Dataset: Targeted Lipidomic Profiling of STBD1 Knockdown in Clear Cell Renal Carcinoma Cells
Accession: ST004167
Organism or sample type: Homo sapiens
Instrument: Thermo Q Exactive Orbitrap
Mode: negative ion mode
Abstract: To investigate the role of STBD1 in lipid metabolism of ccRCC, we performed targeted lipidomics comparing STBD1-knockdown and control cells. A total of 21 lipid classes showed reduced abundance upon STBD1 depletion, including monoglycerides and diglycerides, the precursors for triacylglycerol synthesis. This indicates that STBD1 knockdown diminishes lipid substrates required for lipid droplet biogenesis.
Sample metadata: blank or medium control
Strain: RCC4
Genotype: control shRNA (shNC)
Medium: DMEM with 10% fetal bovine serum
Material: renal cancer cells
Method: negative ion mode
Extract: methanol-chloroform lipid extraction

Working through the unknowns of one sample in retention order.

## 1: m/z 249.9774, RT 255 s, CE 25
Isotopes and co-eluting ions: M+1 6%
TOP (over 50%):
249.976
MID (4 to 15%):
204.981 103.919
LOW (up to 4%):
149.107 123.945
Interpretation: Reads as inorganic or metal-containing ion. A better scan would help confirm this.

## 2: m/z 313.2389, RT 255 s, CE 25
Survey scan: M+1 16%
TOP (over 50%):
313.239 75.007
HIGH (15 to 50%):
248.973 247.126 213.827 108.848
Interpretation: Ion formula probably C18H33O4-. A better scan would help confirm this. Some main peaks are unassigned, so the spectrum may be mixed.

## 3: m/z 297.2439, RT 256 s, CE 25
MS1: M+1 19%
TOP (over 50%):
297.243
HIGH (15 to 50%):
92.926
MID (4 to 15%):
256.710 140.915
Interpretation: Ion formula probably C18H33O3-.

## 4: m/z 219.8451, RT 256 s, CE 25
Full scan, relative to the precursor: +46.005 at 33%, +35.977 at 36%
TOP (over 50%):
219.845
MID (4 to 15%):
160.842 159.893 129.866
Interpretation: Reads as inorganic or metal-containing ion. A better scan would help confirm this.

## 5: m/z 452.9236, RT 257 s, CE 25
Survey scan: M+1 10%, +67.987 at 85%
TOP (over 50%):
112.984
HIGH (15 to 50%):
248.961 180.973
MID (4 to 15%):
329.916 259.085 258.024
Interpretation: Reads as inorganic or metal-containing ion.

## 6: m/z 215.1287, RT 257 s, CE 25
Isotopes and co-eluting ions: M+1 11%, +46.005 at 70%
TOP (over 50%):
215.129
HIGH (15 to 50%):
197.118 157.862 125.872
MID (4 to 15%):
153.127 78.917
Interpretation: Ion formula probably C11H19O4-. This ion alone may not settle the call.

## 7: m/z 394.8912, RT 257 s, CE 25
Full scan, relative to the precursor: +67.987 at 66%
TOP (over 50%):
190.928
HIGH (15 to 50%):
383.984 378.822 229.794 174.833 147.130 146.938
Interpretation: Reads as inorganic or metal-containing ion.

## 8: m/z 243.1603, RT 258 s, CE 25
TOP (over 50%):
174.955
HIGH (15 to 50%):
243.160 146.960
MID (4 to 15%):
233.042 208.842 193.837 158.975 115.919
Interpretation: Ion formula probably C13H23O4-. Some main peaks are unassigned, so the spectrum may be mixed. The spectrum may be mixed.

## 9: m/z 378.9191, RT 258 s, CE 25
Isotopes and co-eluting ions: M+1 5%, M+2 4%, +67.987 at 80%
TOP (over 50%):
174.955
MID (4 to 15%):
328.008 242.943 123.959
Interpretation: Reads as inorganic or metal-containing ion.

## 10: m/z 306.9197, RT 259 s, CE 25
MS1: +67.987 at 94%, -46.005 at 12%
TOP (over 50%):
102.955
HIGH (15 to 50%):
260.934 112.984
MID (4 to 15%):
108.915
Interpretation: Reads as inorganic or metal-containing ion.

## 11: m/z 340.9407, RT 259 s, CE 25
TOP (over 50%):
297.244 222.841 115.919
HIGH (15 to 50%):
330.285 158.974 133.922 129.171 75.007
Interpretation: Reads as inorganic or metal-containing ion. A better scan would help confirm this. The spectrum may be mixed.

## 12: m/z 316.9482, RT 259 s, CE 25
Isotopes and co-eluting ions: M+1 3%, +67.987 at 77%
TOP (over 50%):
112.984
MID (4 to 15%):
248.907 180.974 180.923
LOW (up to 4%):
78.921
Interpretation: Reads as inorganic or metal-containing ion.

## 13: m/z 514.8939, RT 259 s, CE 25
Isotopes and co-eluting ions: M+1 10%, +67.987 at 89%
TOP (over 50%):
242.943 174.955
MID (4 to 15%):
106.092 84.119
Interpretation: Reads as inorganic or metal-containing ion.

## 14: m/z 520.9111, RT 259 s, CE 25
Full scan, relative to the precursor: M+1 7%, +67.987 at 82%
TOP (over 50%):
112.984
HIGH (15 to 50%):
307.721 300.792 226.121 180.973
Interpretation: Reads as inorganic or metal-containing ion.

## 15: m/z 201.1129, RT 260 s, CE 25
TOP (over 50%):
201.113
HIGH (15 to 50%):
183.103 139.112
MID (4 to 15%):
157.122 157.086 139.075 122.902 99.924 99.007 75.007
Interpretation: Ion formula probably C10H17O4-. The spectrum may be mixed.
Peak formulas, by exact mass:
  139.075 C8H11O2- (C2H6O2 lost)
  139.112 C9H15O- (CH2O3 lost)
  157.086 C8H13O3- (C2H4O lost)
  183.103 C10H15O3- (H2O lost)
  201.113 precursor

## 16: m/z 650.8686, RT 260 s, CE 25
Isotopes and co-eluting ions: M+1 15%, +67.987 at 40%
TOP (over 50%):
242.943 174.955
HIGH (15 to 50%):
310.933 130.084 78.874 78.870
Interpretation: Reads as inorganic or metal-containing ion. A better scan would help confirm this.

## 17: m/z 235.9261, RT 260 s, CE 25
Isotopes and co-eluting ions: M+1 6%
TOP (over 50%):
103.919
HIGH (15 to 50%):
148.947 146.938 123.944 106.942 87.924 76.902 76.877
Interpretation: Reads as inorganic or metal-containing ion.

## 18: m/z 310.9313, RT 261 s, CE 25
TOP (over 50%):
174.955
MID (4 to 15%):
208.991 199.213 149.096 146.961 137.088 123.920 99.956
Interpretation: Reads as inorganic or metal-containing ion. The spectrum may be mixed.

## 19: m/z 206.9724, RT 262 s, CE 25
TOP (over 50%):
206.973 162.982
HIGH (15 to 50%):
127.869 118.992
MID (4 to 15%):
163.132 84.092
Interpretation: Reads as inorganic or metal-containing ion. A better scan would help confirm this.

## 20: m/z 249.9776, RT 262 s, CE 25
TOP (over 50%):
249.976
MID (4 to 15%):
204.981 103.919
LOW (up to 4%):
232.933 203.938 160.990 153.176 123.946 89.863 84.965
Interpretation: Reads as inorganic or metal-containing ion. A better scan would help confirm this.

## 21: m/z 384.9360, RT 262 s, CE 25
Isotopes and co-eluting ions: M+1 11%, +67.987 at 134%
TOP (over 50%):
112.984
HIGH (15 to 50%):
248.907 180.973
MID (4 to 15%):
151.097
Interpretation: Reads as salt cluster ion (C6O6F9Na2-).

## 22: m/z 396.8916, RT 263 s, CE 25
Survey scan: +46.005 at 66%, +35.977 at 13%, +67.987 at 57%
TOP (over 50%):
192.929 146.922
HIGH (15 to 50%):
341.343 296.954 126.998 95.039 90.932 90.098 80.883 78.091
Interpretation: Reads as inorganic or metal-containing ion. A better scan would help confirm this.
